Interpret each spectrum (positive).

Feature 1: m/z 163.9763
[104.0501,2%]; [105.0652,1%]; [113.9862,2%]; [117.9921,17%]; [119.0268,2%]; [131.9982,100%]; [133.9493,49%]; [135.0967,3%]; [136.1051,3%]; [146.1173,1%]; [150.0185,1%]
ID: Reads as inorganic or metal-containing ion. This scan alone may not settle the call. Estimated probability 0.78. Eluted at 1072 s.

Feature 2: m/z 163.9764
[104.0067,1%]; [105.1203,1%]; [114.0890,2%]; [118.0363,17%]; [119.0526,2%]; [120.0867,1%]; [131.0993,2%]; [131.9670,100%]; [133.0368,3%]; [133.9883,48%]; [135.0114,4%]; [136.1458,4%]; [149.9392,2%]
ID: Reads as inorganic or metal-containing ion. This scan alone may not settle the call. Estimated probability 0.70. Eluted at 1073 s.

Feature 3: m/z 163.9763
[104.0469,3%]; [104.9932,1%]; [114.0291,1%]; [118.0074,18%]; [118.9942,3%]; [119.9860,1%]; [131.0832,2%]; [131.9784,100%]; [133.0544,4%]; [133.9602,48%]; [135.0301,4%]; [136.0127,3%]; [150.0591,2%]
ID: Reads as inorganic or metal-containing ion. This scan alone may not settle the call. Estimated probability 0.77. Eluted at 1074 s.

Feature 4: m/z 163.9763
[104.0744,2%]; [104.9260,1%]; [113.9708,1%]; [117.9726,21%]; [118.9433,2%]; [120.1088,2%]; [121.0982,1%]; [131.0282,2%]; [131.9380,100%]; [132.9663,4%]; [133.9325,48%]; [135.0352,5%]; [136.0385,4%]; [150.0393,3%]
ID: Reads as inorganic or metal-containing ion. This scan alone may not settle the call. Estimated probability 0.67. Eluted at 1075 s.

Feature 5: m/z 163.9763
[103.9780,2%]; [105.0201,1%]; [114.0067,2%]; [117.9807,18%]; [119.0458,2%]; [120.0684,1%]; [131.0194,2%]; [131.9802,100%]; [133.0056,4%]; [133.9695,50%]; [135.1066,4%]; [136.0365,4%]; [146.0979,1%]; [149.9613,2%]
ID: Reads as inorganic or metal-containing ion. This scan alone may not settle the call. Estimated probability 0.76. Eluted at 1076 s.

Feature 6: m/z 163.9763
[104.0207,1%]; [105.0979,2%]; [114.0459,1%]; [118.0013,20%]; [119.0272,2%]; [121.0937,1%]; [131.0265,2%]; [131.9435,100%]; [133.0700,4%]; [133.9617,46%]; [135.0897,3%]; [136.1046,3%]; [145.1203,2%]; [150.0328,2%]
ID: Reads as inorganic or metal-containing ion. This scan alone may not settle the call. Estimated probability 0.73. Eluted at 1077 s.

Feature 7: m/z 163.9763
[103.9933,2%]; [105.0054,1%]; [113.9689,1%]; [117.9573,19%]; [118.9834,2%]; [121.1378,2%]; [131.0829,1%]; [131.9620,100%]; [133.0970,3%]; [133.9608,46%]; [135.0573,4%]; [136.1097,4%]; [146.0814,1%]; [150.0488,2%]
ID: Reads as inorganic or metal-containing ion. This scan alone may not settle the call. Estimated probability 0.77. Eluted at 1078 s.

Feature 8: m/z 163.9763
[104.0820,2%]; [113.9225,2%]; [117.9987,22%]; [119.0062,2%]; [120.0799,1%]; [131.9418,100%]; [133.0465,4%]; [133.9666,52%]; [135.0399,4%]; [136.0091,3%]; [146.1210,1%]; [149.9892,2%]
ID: Reads as inorganic or metal-containing ion. This scan alone may not settle the call. Estimated probability 0.68. Eluted at 1079 s.

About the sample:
Species: Homo sapiens
Instrument: LTQ Orbitrap Velos (Thermo Scientific)
This injection: material: maternal plasma
Title: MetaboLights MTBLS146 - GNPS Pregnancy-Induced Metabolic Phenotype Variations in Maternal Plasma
